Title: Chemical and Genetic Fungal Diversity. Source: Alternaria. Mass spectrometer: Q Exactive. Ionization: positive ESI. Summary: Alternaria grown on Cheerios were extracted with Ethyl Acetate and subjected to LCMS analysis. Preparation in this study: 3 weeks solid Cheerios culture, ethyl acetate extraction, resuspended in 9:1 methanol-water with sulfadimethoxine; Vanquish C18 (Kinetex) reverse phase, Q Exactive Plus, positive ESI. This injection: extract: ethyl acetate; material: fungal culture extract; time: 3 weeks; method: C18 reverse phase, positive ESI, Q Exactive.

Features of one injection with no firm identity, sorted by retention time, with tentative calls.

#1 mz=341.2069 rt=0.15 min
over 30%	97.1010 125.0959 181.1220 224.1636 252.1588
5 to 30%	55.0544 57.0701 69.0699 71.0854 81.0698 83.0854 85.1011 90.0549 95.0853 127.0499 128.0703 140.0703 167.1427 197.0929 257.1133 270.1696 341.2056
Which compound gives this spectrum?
Best ion formula, uncertain: C20H30NaO3+. This spectrum alone may not be enough to confirm it. Confidence 0.69.
Assigned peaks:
- m/z 341.2056 precursor
- m/z 197.0929 C12H14NaO+
- m/z 181.1220 C11H17O2+
- m/z 167.1427 C11H19O+
- m/z 125.0959 C8H13O+
- m/z 97.1010 C7H13+
- m/z 95.0853 C7H11+
- m/z 85.1011 C6H13+
- m/z 83.0854 C6H11+
- m/z 81.0698 C6H9+
- m/z 71.0854 C5H11+
- m/z 69.0699 C5H9+
- m/z 57.0701 C4H9+
- m/z 55.0544 C4H7+

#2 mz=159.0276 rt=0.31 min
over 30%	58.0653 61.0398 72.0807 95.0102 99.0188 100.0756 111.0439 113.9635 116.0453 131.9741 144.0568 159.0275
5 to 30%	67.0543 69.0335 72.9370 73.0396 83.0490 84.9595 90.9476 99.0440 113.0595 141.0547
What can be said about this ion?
Best ion formula, uncertain: C5H4N4NaO+. Another ion of the same compound would help confirm this. Much of the strong signal is not assigned to this ion.

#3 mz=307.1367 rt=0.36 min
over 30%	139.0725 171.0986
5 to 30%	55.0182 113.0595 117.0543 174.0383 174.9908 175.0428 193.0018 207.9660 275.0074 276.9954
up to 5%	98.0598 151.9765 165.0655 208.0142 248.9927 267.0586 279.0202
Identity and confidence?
Best ion formula, uncertain: C13H23O8+. This spectrum alone may not be enough to confirm it. Much of the strong signal is not assigned to this ion.

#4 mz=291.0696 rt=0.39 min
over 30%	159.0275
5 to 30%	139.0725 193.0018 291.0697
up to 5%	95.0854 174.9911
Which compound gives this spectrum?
Likely Inosine, O=c1nc[nH]c2c1ncn2C1OC(CO)C(O)C1O (C10H12N4O5, [M+Na]+). Class: Purine nucleosides. Another ion of the same compound would help confirm this. Confidence 0.81.
Assigned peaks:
- m/z 291.0697 precursor
- m/z 159.0275 C5H4N4NaO+

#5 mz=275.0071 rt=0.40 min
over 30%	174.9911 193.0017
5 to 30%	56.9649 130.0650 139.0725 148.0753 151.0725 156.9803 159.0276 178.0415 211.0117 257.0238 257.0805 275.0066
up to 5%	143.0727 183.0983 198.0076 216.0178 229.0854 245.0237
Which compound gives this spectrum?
Likely metal adduct ion. Confidence 0.89.

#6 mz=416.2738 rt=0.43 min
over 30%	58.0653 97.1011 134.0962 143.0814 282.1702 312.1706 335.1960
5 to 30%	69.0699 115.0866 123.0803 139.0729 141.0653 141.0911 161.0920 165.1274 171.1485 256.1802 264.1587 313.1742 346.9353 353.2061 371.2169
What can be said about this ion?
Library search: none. Formula: undetermined. Losses from the precursor: C2H7N to 371.2169. Small ions: 165.1274 C11H17O+, 161.0920 C6H13N2O3+, 143.0814 C6H11N2O2+, 141.0911 C8H13O2+, 141.0653 C6H9N2O2+, 134.0962 C9H12N+, 123.0803 C8H11O+, 115.0866 C5H11N2O+, 97.1011 C7H13+, 69.0699 C5H9+, 58.0653 C3H8N+.

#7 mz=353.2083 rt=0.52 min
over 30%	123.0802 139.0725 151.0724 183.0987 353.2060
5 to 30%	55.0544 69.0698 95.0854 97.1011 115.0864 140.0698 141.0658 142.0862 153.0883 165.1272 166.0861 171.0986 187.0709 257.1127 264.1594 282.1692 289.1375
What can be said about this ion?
C21H30NaO3+; most likely C21H30O3 as [M+Na]+. No structure assigned. Class: Prenol lipids. Another ion of the same compound would help confirm this. Confidence 0.79.
Assigned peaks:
- m/z 353.2060 precursor
- m/z 183.0987 C8H16NaO3+
- m/z 171.0986 C7H16NaO3+
- m/z 165.1272 C11H17O+
- m/z 153.0883 C7H14NaO2+
- m/z 151.0724 C7H12NaO2+
- m/z 139.0725 C6H12NaO2+
- m/z 123.0802 C8H11O+
- m/z 97.1011 C7H13+
- m/z 95.0854 C7H11+
- m/z 69.0698 C5H9+
- m/z 55.0544 C4H7+

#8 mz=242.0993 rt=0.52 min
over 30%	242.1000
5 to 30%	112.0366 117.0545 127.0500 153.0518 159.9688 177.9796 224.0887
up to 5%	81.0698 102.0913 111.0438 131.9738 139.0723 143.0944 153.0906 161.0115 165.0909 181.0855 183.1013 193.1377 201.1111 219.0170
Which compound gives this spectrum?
Best ion formula, uncertain: C9H17NNaO5+. This scan alone may not settle the call.
